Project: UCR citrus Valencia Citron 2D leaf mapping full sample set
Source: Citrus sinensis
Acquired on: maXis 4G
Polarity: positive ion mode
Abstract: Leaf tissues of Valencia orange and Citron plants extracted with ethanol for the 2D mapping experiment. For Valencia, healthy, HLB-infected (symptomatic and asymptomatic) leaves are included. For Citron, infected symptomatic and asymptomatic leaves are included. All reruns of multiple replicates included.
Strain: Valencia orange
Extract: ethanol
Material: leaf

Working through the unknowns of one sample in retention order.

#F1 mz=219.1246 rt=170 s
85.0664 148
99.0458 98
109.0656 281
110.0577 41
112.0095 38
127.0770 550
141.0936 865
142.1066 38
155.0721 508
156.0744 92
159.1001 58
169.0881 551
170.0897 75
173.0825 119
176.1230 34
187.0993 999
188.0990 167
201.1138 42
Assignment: The ion is C10H19O5+. A better scan would help confirm this. Much of the strong signal is not assigned to this ion.

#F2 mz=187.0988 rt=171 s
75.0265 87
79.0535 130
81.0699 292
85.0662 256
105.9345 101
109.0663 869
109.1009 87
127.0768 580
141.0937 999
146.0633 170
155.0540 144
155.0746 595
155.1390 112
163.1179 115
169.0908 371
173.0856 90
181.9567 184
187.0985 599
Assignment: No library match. No formula scored well. Neutral losses: CH2O2 to 141.0937, C2H4O2 to 127.0768.

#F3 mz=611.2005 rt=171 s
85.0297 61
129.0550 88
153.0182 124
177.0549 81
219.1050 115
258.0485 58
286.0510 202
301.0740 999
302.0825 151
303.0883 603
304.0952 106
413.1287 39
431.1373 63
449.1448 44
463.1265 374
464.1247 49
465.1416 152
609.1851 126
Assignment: Likely Hesperidin, COc1ccc(C2CC(=O)c3c(O)cc(OC4OC(COC5OC(C)C(O)C(O)C5O)C(O)C(O)C4O)cc3O2)cc1O or a close isomer (C28H34O15, [M+H]+). Likely class: Flavonoids.
Assigned peaks: 129.0550 = C6H9O3+ | 153.0182 = C7H5O4+ | 177.0549 = C10H9O3+ | 301.0740 = C9H17O11+ | 431.1373 = C15H27O14+ | 449.1448 = C22H25O10+ | 463.1265 = C22H23O11+ | 465.1416 = C22H25O11+
Ranked candidates for C28H34O15 [M+H]+: Hesperidin, COc1ccc(C2CC(=O)c3c(O)cc(OC4OC(COC5OC(C)C(O)C(O)C5O)C(O)C(O)C4O)cc3O2)cc1O (0.34) | Neohesperidin, COc1ccc(C2CC(=O)c3c(O)cc(OC4OC(CO)C(O)C(O)C4OC4OC(C)C(O)C(O)C4O)cc3O2)cc1O (0.04) | Clematin, COc1cc(C2CC(=O)c3c(O)cc(OC4OC(COC5OC(C)C(O)C(O)C5O)C(O)C(O)C4O)cc3O2)ccc1O (0.04) | COc1ccc(C=CC(=O)c2c(O)cc(OC3OC(CO)C(O)C(O)C3OC3OC(C)C(O)C(O)C3O)cc2O)cc1O (0.04) | none of these (0.54)

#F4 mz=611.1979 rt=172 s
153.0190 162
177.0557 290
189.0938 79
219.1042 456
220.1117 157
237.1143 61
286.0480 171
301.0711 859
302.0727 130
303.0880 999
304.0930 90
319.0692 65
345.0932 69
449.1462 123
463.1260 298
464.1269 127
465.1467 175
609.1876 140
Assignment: Likely Hesperidin, COc1ccc(C2CC(=O)c3c(O)cc(OC4OC(COC5OC(C)C(O)C(O)C5O)C(O)C(O)C4O)cc3O2)cc1O or a close isomer (C28H34O15, [M+H]+). Likely class: Flavonoids.
Assigned peaks: 153.0190 = C7H5O4+ | 177.0557 = C10H9O3+ | 301.0711 = C16H13O6+ | 303.0880 = C16H15O6+ | 345.0932 = C18H17O7+ | 463.1260 = C22H23O11+
Ranked candidates for C28H34O15 [M+H]+: Hesperidin, COc1ccc(C2CC(=O)c3c(O)cc(OC4OC(COC5OC(C)C(O)C(O)C5O)C(O)C(O)C4O)cc3O2)cc1O (0.33) | Neohesperidin, COc1ccc(C2CC(=O)c3c(O)cc(OC4OC(CO)C(O)C(O)C4OC4OC(C)C(O)C(O)C4O)cc3O2)cc1O (0.04) | Clematin, COc1cc(C2CC(=O)c3c(O)cc(OC4OC(COC5OC(C)C(O)C(O)C5O)C(O)C(O)C4O)cc3O2)ccc1O (0.04) | COc1ccc(C=CC(=O)c2c(O)cc(OC3OC(CO)C(O)C(O)C3OC3OC(C)C(O)C(O)C3O)cc2O)cc1O (0.04) | none of these (0.55)

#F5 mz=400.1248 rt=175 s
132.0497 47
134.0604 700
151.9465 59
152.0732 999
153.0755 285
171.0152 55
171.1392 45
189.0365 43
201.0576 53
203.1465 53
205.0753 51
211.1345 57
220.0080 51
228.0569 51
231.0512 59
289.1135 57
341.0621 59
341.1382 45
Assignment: Ion C17H22NO10+, likely [M+H]+ of C17H21NO10; structure open. Much of the strong signal is not assigned to this ion.

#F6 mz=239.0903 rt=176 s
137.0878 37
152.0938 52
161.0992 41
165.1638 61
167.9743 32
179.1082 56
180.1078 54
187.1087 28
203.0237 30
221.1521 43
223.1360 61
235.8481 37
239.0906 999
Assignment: Best ion formula, uncertain: C10H16NaO5+. This ion alone may not settle the call.

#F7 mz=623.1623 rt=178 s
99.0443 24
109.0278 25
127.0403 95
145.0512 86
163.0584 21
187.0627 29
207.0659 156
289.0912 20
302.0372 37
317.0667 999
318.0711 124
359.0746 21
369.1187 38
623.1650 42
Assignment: Tentatively COc1cc(-c2oc3cc(O)cc(O)c3c(=O)c2OC2OC(COC(=O)CC(C)(O)CC(=O)O)C(O)C(O)C2O)ccc1O or a related isomer (C28H30O16, [M+H]+).
Assigned peaks: 207.0659 = C11H11O4+ | 317.0667 = C16H13O7+ | 623.1650 = C28H31O16+ (precursor)
Ranked candidates for C28H30O16 [M+H]+: COc1cc(-c2oc3cc(O)cc(O)c3c(=O)c2OC2OC(COC(=O)CC(C)(O)CC(=O)O)C(O)C(O)C2O)ccc1O (0.57) | none of these (0.43)

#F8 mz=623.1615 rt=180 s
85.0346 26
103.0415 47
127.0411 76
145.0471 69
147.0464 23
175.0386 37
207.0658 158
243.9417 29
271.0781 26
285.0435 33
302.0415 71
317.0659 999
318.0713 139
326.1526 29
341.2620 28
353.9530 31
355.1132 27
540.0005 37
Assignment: Tentatively COc1cc(-c2oc3cc(O)cc(O)c3c(=O)c2OC2OC(COC(=O)CC(C)(O)CC(=O)O)C(O)C(O)C2O)ccc1O or a related isomer (C28H30O16, [M+H]+).
Assigned peaks: 207.0658 = C11H11O4+ | 317.0659 = C16H13O7+
Ranked candidates for C28H30O16 [M+H]+: COc1cc(-c2oc3cc(O)cc(O)c3c(=O)c2OC2OC(COC(=O)CC(C)(O)CC(=O)O)C(O)C(O)C2O)ccc1O (0.54) | none of these (0.46)

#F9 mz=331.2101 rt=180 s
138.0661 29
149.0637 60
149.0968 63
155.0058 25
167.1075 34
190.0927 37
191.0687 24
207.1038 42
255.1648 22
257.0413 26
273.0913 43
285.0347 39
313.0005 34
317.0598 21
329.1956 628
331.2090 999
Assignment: Best ion formula, uncertain: C15H32NaO6+. This ion alone may not settle the call.

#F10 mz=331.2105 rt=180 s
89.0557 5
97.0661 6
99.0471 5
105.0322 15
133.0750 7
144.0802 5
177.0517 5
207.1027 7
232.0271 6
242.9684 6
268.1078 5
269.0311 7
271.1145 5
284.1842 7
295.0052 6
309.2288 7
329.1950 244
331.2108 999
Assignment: The ion is C15H32NaO6+. This ion alone may not settle the call.

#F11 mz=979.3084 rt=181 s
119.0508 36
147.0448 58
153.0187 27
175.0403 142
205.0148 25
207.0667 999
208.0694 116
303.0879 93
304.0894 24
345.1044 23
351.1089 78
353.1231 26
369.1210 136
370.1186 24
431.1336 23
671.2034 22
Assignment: The ion is C45H55O24+.

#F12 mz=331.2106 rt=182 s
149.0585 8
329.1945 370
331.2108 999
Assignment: The ion is C15H32NaO6+. This ion alone may not settle the call.

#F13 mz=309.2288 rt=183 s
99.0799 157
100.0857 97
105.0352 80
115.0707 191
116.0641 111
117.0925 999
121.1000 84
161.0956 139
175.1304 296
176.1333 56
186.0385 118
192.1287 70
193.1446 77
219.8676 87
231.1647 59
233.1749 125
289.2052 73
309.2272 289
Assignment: Best ion formula, uncertain: C15H33O6+. A better scan would help confirm this.

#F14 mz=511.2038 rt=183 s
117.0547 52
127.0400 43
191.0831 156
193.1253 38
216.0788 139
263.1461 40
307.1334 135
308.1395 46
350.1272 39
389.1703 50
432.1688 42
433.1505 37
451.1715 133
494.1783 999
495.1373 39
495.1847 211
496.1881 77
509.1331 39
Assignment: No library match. Tentative formulas, best first: C25H30F3N2O6+ 0.22; C31H31N2O3S+ 0.12. Neutral losses: NH3 to 494.1783.

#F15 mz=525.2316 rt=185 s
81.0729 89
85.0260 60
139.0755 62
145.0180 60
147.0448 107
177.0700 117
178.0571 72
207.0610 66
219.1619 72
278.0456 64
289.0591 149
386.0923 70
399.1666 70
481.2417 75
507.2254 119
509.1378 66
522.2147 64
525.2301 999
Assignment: Best ion formula, uncertain: C24H38NaO11+. This spectrum alone may not be enough to confirm it.

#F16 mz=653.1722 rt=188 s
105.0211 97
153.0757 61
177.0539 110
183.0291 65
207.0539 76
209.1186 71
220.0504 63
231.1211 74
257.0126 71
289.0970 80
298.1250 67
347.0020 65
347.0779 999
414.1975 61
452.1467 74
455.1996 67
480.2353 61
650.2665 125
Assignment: Best ion formula, uncertain: C29H33O17+.
Assigned peaks: 153.0757 = C5H13O5+ | 177.0539 = C10H9O3+ | 183.0291 = C8H7O5+ | 231.1211 = C11H19O5+ | 257.0126 = C6H9O11+

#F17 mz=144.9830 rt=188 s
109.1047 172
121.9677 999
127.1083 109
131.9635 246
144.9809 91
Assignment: Likely inorganic or metal-containing ion.

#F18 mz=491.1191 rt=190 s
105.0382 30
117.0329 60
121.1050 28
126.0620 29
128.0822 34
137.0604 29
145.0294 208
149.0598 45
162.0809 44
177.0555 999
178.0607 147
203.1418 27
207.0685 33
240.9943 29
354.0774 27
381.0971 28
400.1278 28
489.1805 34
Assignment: Ion C23H23O12+, likely [M+H]+ of C23H22O12; structure open. Likely class: Cinnamic acids and derivatives.
Assigned peaks: 117.0329 = C8H5O+ | 145.0294 = C9H5O2+ | 149.0598 = C9H9O2+ | 177.0555 = C10H9O3+

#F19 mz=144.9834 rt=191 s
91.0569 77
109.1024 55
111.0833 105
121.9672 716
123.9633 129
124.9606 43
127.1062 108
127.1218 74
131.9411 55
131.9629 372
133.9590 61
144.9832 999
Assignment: Likely inorganic or metal-containing ion.

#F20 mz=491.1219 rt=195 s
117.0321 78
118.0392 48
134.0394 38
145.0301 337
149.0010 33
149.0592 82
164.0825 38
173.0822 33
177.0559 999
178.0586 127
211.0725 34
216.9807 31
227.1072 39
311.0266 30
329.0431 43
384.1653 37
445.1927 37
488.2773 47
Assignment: Best ion formula, uncertain: C23H23O12+. A better scan would help confirm this.

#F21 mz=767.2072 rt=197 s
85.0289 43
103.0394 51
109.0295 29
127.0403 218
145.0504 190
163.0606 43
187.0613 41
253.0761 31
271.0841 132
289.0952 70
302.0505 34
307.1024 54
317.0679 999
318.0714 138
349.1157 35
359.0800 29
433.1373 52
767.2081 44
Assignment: Ion C34H39O20+, likely [M+H]+ of C34H38O20; structure open.
Assigned peaks: 85.0289 = C4H5O2+ | 103.0394 = C4H7O3+ | 145.0504 = C6H9O4+ | 163.0606 = C6H11O5+ | 187.0613 = C8H11O5+ | 307.1024 = C12H19O9+ | 317.0679 = C9H17O12+ | 767.2081 = C34H39O20+ (precursor)
Ranked candidates for C34H38O20 [M+H]+: COc1cc(-c2oc3cc(O)cc(O)c3c(=O)c2OC2OC(COC(=O)CC(C)(O)CC(=O)O)C(O)C(O)C2OC2OC(C)C(=O)C(O)C2O)ccc1O (in silico) (0.11) | none of these (0.89)

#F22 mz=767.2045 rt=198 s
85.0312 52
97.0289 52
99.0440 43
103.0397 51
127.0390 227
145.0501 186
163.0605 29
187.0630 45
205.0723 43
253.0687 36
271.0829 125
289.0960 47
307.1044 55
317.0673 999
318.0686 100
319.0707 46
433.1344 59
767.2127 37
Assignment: Ion C34H39O20+, likely [M+H]+ of C34H38O20; structure open.
Assigned peaks: 97.0289 = C5H5O2+ | 99.0440 = C5H7O2+ | 103.0397 = C4H7O3+ | 127.0390 = C6H7O3+ | 145.0501 = C6H9O4+ | 271.0829 = C12H15O7+ | 317.0673 = C16H13O7+ | 433.1344 = C18H25O12+
Ranked candidates for C34H38O20 [M+H]+: COc1cc(-c2oc3cc(O)cc(O)c3c(=O)c2OC2OC(COC(=O)CC(C)(O)CC(=O)O)C(O)C(O)C2OC2OC(C)C(=O)C(O)C2O)ccc1O (in silico) (0.11) | none of these (0.89)

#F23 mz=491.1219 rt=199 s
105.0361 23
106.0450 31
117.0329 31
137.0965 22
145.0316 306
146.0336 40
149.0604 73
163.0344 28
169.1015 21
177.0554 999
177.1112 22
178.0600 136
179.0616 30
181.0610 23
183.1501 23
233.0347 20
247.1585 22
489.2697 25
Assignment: Best ion formula, uncertain: C23H23O12+. A better scan would help confirm this.
Assigned peaks: 149.0604 = C9H9O2+ | 177.0554 = C10H9O3+

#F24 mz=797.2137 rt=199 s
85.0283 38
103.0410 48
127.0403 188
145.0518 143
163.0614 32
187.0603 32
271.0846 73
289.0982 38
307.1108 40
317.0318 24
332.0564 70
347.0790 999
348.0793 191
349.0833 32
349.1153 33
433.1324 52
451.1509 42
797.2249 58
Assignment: Ion C35H41O21+, likely [M+H]+ of C35H40O21; structure open.
Assigned peaks: 307.1108 = C23H15O+ | 347.0790 = C10H19O13+ | 433.1324 = C18H25O12+

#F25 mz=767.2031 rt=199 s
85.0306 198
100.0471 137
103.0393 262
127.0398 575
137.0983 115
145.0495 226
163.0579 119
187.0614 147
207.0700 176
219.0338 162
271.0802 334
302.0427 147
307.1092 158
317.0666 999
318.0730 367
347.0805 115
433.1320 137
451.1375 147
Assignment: Best ion formula, uncertain: C34H39O20+.
Assigned peaks: 103.0393 = C4H7O3+ | 127.0398 = C6H7O3+ | 145.0495 = C6H9O4+ | 219.0338 = C4H11O10+ | 271.0802 = C12H15O7+ | 307.1092 = C23H15O+ | 317.0666 = C16H13O7+ | 347.0805 = C10H19O13+ | 433.1320 = C18H25O12+ | 451.1375 = C25H23O8+
